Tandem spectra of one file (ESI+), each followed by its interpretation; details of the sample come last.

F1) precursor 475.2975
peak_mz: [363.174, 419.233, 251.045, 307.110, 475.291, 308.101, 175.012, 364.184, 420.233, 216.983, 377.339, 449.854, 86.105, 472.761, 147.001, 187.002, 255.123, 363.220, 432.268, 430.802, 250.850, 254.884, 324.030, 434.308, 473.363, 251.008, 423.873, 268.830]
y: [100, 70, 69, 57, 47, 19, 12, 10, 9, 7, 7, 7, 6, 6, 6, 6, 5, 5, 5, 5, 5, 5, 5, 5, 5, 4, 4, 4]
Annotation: Tentatively bis(2,4-ditert-butylphenyl) hydrogen phosphate, CC(C)(C)c1ccc(OP(=O)(O)Oc2ccc(C(C)(C)C)cc2C(C)(C)C)c(C(C)(C)C)c1 (C28H43O4P, [M+H]+). Likely class: Organic phosphoric acids and derivatives. Confidence 0.54. Retention time: 605 s.
Possible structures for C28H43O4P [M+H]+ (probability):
  bis(2,4-ditert-butylphenyl) hydrogen phosphate, CC(C)(C)c1ccc(OP(=O)(O)Oc2ccc(C(C)(C)C)cc2C(C)(C)C)c(C(C)(C)C)c1: 0.54
  other: 0.46
Peaks:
  251.045 C12H12O4P+
  307.110 C16H20O4P+
  363.174 C20H28O4P+
  419.233 C24H36O4P+ (C4H8 lost)

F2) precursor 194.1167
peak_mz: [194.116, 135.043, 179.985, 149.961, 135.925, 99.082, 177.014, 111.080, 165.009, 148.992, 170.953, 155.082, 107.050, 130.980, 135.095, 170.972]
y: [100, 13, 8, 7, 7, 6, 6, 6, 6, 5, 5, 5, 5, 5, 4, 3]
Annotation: The ion is C11H16NO2+. A better scan would help confirm this. Retention time: 584 s.

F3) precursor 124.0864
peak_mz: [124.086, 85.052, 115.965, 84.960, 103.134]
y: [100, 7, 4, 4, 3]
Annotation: The ion is C6H10N3+. A better scan would help confirm this. Retention time: 603 s.

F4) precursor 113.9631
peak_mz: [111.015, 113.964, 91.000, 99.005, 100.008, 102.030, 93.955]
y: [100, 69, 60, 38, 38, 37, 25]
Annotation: Reads as inorganic or metal-containing ion. A better scan would help confirm this. Confidence 0.74. Retention time: 593 s.

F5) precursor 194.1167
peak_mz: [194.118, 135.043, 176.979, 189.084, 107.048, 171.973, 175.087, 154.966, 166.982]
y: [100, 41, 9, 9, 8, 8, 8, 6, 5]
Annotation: The ion is C11H16NO2+. A better scan would help confirm this. Confidence 0.97. Retention time: 583 s.
Peaks:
  107.048 C7H7O+ (C4H9NO lost)
  135.043 C8H7O2+ (C3H9N lost)
  194.118 C11H16NO2+ (precursor)

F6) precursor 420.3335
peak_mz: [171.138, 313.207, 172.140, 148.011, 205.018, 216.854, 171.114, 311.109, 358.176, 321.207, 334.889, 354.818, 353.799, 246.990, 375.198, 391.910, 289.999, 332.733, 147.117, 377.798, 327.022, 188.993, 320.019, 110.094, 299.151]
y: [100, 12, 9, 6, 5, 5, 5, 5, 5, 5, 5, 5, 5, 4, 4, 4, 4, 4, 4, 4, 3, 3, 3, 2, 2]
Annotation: [M+NH4]+ of C22H42O6; a weak lead is Triethylene glycol bis(2-ethylhexanoate), CCCCC(CC)C(=O)OCCOCCOCCOC(=O)C(CC)CCCC or something close to it. A better scan would help confirm this. Confidence 0.69. Retention time: 600 s.
Possible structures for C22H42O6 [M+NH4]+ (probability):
  Triethylene glycol bis(2-ethylhexanoate), CCCCC(CC)C(=O)OCCOCCOCCOC(=O)C(CC)CCCC: 0.27
  other: 0.73
Peaks:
  171.138 C10H19O2+

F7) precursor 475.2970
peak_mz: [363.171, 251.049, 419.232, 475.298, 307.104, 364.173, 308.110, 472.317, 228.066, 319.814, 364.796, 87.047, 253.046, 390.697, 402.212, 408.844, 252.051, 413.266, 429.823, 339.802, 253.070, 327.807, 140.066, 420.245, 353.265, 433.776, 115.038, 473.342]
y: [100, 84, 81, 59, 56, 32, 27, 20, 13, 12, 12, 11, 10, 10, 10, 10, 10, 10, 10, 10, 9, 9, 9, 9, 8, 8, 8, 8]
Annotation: Tentative composition C28H44O4P+. Retention time: 603 s.

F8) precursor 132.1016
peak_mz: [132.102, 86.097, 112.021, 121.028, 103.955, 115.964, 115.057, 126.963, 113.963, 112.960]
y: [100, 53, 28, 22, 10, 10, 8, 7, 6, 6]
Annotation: Ion C6H14NO2+, likely [M+H]+ of C6H13NO2; structure open. Retention time: 597 s.

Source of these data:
Mass spectrometer: maXis
Sample metadata: run type: blank
Title: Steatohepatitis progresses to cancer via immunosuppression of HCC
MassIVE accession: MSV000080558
